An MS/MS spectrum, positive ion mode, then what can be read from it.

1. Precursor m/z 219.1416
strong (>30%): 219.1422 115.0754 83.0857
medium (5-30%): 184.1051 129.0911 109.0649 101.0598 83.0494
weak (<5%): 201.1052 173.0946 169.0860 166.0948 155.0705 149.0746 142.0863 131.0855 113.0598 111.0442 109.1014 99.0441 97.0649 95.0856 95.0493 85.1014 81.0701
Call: Ion formula probably C11H23O2S+. Estimated probability 0.55. RT = 207 s

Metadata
Source given for the study: environmental samples
MS platform: Q Exactive
Study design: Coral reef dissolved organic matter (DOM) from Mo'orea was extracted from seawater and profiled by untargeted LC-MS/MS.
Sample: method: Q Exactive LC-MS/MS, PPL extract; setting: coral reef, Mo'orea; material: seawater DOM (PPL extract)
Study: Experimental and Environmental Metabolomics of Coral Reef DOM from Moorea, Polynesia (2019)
